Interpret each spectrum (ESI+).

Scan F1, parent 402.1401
(75.044 7%) [C3H7O2+]; (89.060 49%) [C4H9O2+]; (133.086 43%) [C6H13O3+]; (177.113 5%) [C8H17O4+]; (239.149 100%); (259.096 6%) [C15H15O4+ (C2H9NO6 lost)]; (275.092 9%) [C15H15O5+ (C2H9NO5 lost)]; (285.113 7%); (293.103 6%) [C15H17O6+ (C2H7NO4 lost)]; (303.087 10%) [C16H15O6+ (CH9NO4 lost)]; (303.123 12%); (321.097 16%) [C16H17O7+ (CH7NO3 lost)]; (321.134 8%); (331.082 6%) [C17H15O7+ (H9NO3 lost)]; (331.118 10%); (339.108 10%) [C16H19O8+ (CH5NO2 lost)]; (349.092 16%) [C17H17O8+ (2 H2O + NH3 lost)]; (349.129 15%); (367.103 25%) [C17H19O9+ (H2O + NH3 lost)]; (367.140 14%); (385.106 9%); (385.158 6%)
ID: C17H24NO10+; most likely C17H20O10 as [M+NH4]+. No structure assigned. Eluted at 2.9 min.

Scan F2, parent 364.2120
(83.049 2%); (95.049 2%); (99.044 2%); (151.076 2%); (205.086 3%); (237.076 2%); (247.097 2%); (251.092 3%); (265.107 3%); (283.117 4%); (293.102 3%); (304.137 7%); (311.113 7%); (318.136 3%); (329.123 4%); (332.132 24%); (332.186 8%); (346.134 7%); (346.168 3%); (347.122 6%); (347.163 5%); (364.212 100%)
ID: Ion formula probably C20H30NO5+. Eluted at 3.2 min.

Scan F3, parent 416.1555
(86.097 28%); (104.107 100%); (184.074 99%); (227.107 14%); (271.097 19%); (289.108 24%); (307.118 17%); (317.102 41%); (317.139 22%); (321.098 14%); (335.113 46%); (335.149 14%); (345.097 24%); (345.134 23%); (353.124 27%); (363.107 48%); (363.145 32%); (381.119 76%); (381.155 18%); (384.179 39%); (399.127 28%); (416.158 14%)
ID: Mass differences fit H2O + NH3 to 381.119. Candidate ion formulas, none certain: C18H26NO10+, score 0.81. If C18H26NO10+: peaks explained: 381.119 C18H21O9+, 363.107 C18H19O8+, 353.124 C17H21O8+, 345.097 C18H17O7+, 335.113 C17H19O7+, 321.098 C16H17O7+, 317.102 C17H17O6+, 307.118 C16H19O6+, 289.108 C16H17O5+, 271.097 C16H15O4+, 227.107 C15H15O2+. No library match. Eluted at 3.1 min.

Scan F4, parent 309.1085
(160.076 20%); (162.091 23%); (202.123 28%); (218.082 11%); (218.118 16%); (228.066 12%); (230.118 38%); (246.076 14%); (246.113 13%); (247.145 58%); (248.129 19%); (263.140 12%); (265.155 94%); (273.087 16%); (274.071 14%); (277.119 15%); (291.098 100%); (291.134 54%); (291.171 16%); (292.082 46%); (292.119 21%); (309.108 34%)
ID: Ion formula probably C14H17N2O6+. Eluted at 3.0 min.

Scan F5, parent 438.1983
(76.076 27%); (81.034 22%) [C5H5O+]; (109.029 41%) [C6H5O2+]; (111.044 32%) [C6H7O2+]; (136.076 17%); (137.060 48%) [C8H9O2+]; (141.055 18%) [C7H9O3+]; (149.060 18%) [C9H9O2+]; (155.070 100%) [C8H11O3+]; (167.071 21%) [C9H11O3+]; (177.055 19%) [C10H9O3+]; (183.065 18%) [C9H11O4+]; (195.065 63%) [C10H11O4+]; (213.075 53%) [C10H13O5+]; (231.086 24%) [C10H15O6+]; (331.117 18%); (349.129 47%) [C18H21O7+ (H11NO4 lost)]; (362.771 31%); (367.140 76%) [C18H23O8+ (H9NO3 lost)]; (385.152 36%); (403.148 35%); (421.161 41%)
ID: Ion formula probably C18H32NO11+. Eluted at 3.3 min.

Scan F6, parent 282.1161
(80.050 17%) [C5H6N+]; (83.049 4%); (98.060 13%) [C5H8NO+ (C9H12O2S lost)]; (101.060 4%) [C5H9O2+ (C9H11NOS lost)]; (103.054 30%) [C8H7+ (C6H13NO3S lost)]; (107.049 18%) [C7H7O+ (C7H13NO2S lost)]; (111.044 4%); (120.081 5%) [C8H10N+ (C6H10O3S lost)]; (131.049 100%) [C9H7O+ (C5H13NO2S lost)]; (144.081 4%) [C10H10N+ (C4H10O3S lost)]; (149.060 47%) [C9H9O2+ (C5H11NOS lost)]; (174.091 15%) [C11H12NO+ (C3H8O2S lost)]; (190.086 4%); (192.102 4%) [C11H14NO2+ (C3H6OS lost)]; (218.118 4%) [C13H16NO2+ (CH4OS lost)]; (220.097 79%) [C12H14NO3+ (C2H6S lost)]; (237.124 3%); (250.106 4%); (264.087 7%); (264.123 23%); (265.118 4%); (282.112 6%)
ID: C14H20NO3S+; most likely C14H20NO3S as [M]+. No structure assigned. Eluted at 2.9 min.
Ranked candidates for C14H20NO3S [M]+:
  C[S+](C)CCC(=O)NC(Cc1ccccc1)C(=O)O (in silico), p=0.16
  none of these, p=0.84

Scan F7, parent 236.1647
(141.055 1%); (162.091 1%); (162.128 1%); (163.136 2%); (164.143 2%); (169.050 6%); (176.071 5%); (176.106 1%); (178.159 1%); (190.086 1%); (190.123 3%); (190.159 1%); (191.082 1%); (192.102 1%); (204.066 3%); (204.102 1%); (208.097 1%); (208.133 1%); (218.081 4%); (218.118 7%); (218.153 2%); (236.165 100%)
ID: Composition C14H22NO2+; not identified further. Eluted at 3.1 min.

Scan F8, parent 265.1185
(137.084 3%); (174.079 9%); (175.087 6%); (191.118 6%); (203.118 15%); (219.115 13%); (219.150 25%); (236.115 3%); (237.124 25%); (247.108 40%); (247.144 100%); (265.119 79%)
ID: Composition C13H17N2O4+; not identified further. Eluted at 2.9 min.

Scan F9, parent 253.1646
(89.060 72%) [C4H9O2+ (C7H16O4 lost)]; (103.076 100%) [C5H11O2+ (C6H14O4 lost)]; (133.086 36%) [C6H13O3+ (C5H12O3 lost)]; (147.102 15%) [C7H15O3+ (C4H10O3 lost)]; (177.113 4%); (190.087 3%); (208.098 3%); (221.093 4%); (235.113 4%); (235.146 4%); (236.092 4%); (236.128 3%)
ID: Tentatively 2,5,8,11,14-Pentaoxahexadecan-16-ol, COCCOCCOCCOCCOCCO or a related isomer (C11H24O6, [M+H]+). Likely class: Organooxygen compounds. Eluted at 3.2 min.
Ranked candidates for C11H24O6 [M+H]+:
  2,5,8,11,14-Pentaoxahexadecan-16-ol, COCCOCCOCCOCCOCCO, p=0.21
  none of these, p=0.79

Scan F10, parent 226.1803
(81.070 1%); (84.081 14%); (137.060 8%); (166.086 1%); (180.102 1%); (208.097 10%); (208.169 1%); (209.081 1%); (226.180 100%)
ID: Ion formula probably C13H24NO2+. Eluted at 3.1 min.

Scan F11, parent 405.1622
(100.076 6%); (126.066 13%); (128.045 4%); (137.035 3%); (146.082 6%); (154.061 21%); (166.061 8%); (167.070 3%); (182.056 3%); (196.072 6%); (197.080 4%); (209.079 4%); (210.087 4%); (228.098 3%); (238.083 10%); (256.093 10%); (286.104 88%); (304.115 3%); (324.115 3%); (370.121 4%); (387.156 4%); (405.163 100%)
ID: Fragments with one fitting formula: 154.061 C6H8N3O2+, 146.082 C6H12NO3+, 126.066 C5H8N3O+, 100.076 C5H10NO+. Candidate ion formulas, none certain: C15H25N4O9+, score 0.22. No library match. Eluted at 2.9 min.

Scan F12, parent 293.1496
(146.060 6%) [C9H8NO+ (C6H13NO3 lost)]; (156.045 2%) [C10H6NO+ (C5H15NO3 lost)]; (167.082 4%) [C8H11N2O2+ (C7H10O2 lost)]; (173.071 13%) [C10H9N2O+ (C5H12O3 lost)]; (188.071 8%) [C11H10NO2+ (C4H11NO2 lost)]; (201.066 4%); (206.118 25%) [C12H16NO2+ (C3H5NO2 lost)]; (215.082 9%) [C12H11N2O2+ (C3H10O2 lost)]; (215.118 2%) [C13H15N2O+ (C2H6O3 lost)]; (216.066 13%) [C12H10NO3+ (C3H11NO lost)]; (231.114 2%); (233.093 8%) [C12H13N2O3+ (C3H8O lost)]; (235.144 2%) [C13H19N2O2+ (C2H2O2 lost)]; (243.077 6%); (247.110 2%); (247.144 9%) [C14H19N2O2+ (CH2O2 lost)]; (249.161 2%) [C14H21N2O2+ (CO2 lost)]; (261.124 3%) [C14H17N2O3+ (CH4O lost)]; (275.103 6%); (275.139 16%) [C15H19N2O3+ (H2O lost)]; (276.124 2%) [C15H18NO4+ (NH3 lost)]; (293.150 100%) [precursor]
ID: C15H21N2O4+; most likely C15H20N2O4 as [M+H]+. No structure assigned. This scan alone may not settle the call. Eluted at 2.9 min.

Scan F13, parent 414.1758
(99.044 28%) [C5H7O2+]; (111.044 32%) [C6H7O2+]; (127.039 30%) [C6H7O3+]; (155.034 32%) [C7H7O4+]; (227.107 24%) [C15H15O2+ (C4H13NO7 lost)]; (243.102 25%); (287.092 32%) [C16H15O5+ (C3H13NO4 lost)]; (287.128 28%) [C17H19O4+ (C2H9NO5 lost)]; (297.112 29%) [C18H17O4+ (CH11NO5 lost)]; (305.103 26%) [C16H17O6+ (C3H11NO3 lost)]; (315.086 33%) [C17H15O6+ (C2H13NO3 lost)]; (315.123 55%) [C18H19O5+ (CH9NO4 lost)]; (333.097 62%) [C17H17O7+ (C2H11NO2 lost)]; (333.134 58%) [C18H21O6+ (CH7NO3 lost)]; (343.118 44%) [C19H19O6+ (H9NO3 lost)]; (351.108 44%) [C17H19O8+ (C2H9NO lost)]; (361.092 46%); (361.129 81%) [C19H21O7+ (2 H2O + NH3 lost)]; (379.102 100%); (379.140 88%) [C19H23O8+ (H2O + NH3 lost)]; (397.114 59%); (397.161 41%)
ID: C19H28NO9+; most likely C19H24O9 as [M+NH4]+. No structure assigned. Eluted at 3.2 min.

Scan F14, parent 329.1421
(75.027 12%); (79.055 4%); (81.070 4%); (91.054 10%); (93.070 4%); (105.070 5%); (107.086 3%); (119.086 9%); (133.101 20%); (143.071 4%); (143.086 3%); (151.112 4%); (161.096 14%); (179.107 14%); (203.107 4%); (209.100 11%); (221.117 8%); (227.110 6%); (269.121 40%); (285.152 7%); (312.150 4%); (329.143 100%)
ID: Mass differences fit CO2 to 285.152, C2H4O2 to 269.121. Candidate ion formulas, none certain: C16H25O5S+, score 0.83. If C16H25O5S+: main product ions: 285.152 C15H25O3S+, 269.121 C14H21O3S+, 227.110 C12H19O2S+, 221.117 C13H17O3+, 209.100 C12H17OS+, 203.107 C13H15O2+, 179.107 C11H15O2+, 161.096 C11H13O+, 151.112 C10H15O+, 143.086 C11H11+, 143.071 C7H11O3+, 133.101 C10H13+, 119.086 C9H11+, 107.086 C8H11+, 105.070 C8H9+, 93.070 C7H9+, 91.054 C7H7+, 81.070 C6H9+, 79.055 C6H7+, 75.027 C3H7S+. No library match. Eluted at 3.4 min.

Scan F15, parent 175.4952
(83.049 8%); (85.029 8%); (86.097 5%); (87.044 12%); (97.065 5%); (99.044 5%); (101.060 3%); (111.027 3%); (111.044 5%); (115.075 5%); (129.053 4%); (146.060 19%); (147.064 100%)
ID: Likely siloxane background ion. Eluted at 2.9 min.

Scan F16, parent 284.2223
(87.044 3%); (89.060 17%); (117.055 100%) [C5H9O3+ (C11H21N lost)]; (133.086 18%); (161.081 6%); (267.144 22%); (284.222 21%) [precursor]
ID: Ion formula probably C16H30NO3+. Eluted at 3.3 min.

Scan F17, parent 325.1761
(124.076 17%) [C7H10NO+]; (135.068 9%) [C8H9NO+•]; (136.076 69%) [C8H10NO+ (C8H15NO4 lost)]; (153.102 34%) [C8H13N2O+ (C8H12O4 lost)]; (155.070 8%) [C8H11O3+ (C8H14N2O2 lost)]; (173.096 7%) [C12H13O+ (C4H12N2O4 lost)]; (180.089 19%) [C9H12N2O2+•]; (218.118 14%) [C13H16NO2+ (C3H9NO3 lost)]; (250.145 6%) [C14H20NO3+ (C2H5NO2 lost)]; (261.125 15%); (262.107 10%) [C14H16NO4+ (C2H9NO lost)]; (265.118 8%) [C13H17N2O4+ (C3H8O lost)]; (278.139 27%) [C15H20NO4+ (CH5NO lost)]; (279.135 15%) [C14H19N2O4+ (C2H6O lost)]; (280.118 14%) [C14H18NO5+ (C2H7N lost)]; (289.117 11%); (290.103 10%); (293.114 8%); (307.129 48%); (307.166 10%) [C16H23N2O4+ (H2O lost)]; (308.114 22%); (325.178 100%) [precursor]
ID: Ion formula probably C16H25N2O5+. Eluted at 2.9 min.

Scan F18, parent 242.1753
(84.081 2%) [C5H10N+ (C8H14O3 lost)]; (96.081 1%) [C6H10N+ (C7H14O3 lost)]; (98.097 2%) [C6H12N+ (C7H12O3 lost)]; (100.076 15%) [C5H10NO+ (C8H14O2 lost)]; (124.076 1%) [C7H10NO+ (C6H14O2 lost)]; (138.128 10%) [C9H16N+ (C4H8O3 lost)]; (150.091 1%); (164.070 1%); (168.102 1%) [C9H14NO2+ (C4H10O lost)]; (178.086 1%); (179.107 1%) [C11H15O2+ (C2H9NO lost)]; (180.102 2%) [C10H14NO2+ (C3H10O lost)]; (182.081 3%); (196.097 2%); (207.066 1%); (207.101 1%); (210.076 2%); (224.092 5%); (224.126 2%); (224.164 5%) [C13H22NO2+ (H2O lost)]; (225.076 2%); (242.175 100%) [precursor]
ID: C13H24NO3+; most likely C13H23NO3 as [M+H]+. No structure assigned. Eluted at 3.0 min.

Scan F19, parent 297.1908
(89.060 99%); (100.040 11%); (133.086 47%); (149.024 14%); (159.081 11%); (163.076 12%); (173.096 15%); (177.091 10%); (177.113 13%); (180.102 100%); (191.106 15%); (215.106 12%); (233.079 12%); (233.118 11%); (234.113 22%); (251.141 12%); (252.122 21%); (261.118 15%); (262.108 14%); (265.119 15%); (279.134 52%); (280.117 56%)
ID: Fragments with one fitting formula: 133.086 C6H13O3+, 100.040 C4H6NO2+, 89.060 C4H9O2+. No confident formula. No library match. Eluted at 3.4 min.

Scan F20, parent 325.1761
(124.076 2%) [C7H10NO+]; (140.071 11%) [C7H10NO2+ (C9H15NO3 lost)]; (142.098 4%); (179.118 4%) [C10H15N2O+ (C6H10O4 lost)]; (183.077 9%) [C8H11N2O3+ (C8H14O2 lost)]; (210.160 5%); (251.139 23%) [C13H19N2O3+ (C3H6O2 lost)]; (262.108 4%) [C14H16NO4+ (C2H9NO lost)]; (263.175 4%) [C15H23N2O2+ (CH2O3 lost)]; (266.163 18%) [C14H22N2O3+•]; (279.133 3%); (280.118 3%) [C14H18NO5+ (C2H7N lost)]; (289.116 3%); (289.153 2%); (290.103 3%); (293.113 4%); (295.129 2%) [C14H19N2O5+ (C2H6 lost)]; (307.128 9%); (307.171 5%); (308.113 6%); (310.153 15%) [C15H22N2O5+•]; (325.177 100%) [precursor]
ID: Ion formula probably C16H25N2O5+. Eluted at 3.4 min.

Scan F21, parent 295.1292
(84.045 16%) [C4H6NO+]; (108.081 12%) [C7H10N+ (C7H9NO5 lost)]; (120.081 91%) [C8H10N+ (C6H9NO5 lost)]; (124.076 6%) [C7H10NO+ (C7H9NO4 lost)]; (130.050 8%) [C5H8NO3+ (C9H11NO2 lost)]; (150.078 29%); (166.086 57%) [C9H12NO2+ (C5H7NO3 lost)]; (180.111 11%); (186.091 10%) [C12H12NO+ (C2H7NO4 lost)]; (218.154 7%); (219.114 6%) [C12H15N2O2+ (C2H4O3 lost)]; (232.097 12%) [C13H14NO3+ (CH5NO2 lost)]; (235.109 8%) [C12H15N2O3+ (C2H4O2 lost)]; (236.165 8%); (249.123 8%) [C13H17N2O3+ (CH2O2 lost)]; (250.107 7%) [C13H16NO4+ (CH3NO lost)]; (263.103 9%) [C13H15N2O4+ (CH4O lost)]; (277.118 25%) [C14H17N2O4+ (H2O lost)]; (277.155 13%); (277.191 100%); (278.102 39%) [C14H16NO5+ (NH3 lost)]; (295.129 74%) [precursor]
ID: Composition C14H19N2O5+; not identified further. Likely class: Carboxylic acids and derivatives. Eluted at 3.0 min.

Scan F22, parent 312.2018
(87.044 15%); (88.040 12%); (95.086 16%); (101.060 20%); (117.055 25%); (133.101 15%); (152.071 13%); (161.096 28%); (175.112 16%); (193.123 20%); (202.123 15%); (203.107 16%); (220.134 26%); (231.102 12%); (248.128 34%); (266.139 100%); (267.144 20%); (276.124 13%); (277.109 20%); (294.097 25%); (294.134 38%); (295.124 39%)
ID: Composition C13H30NO7+; not identified further. This scan alone may not settle the call. Eluted at 3.3 min.

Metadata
Source given for the study: Ocean Environmental Samples
Acquired on: Q Exactive
Method: Q Exactive LC-MS
Data set: 220420 PlumesBlooms EnvMetabOrbi
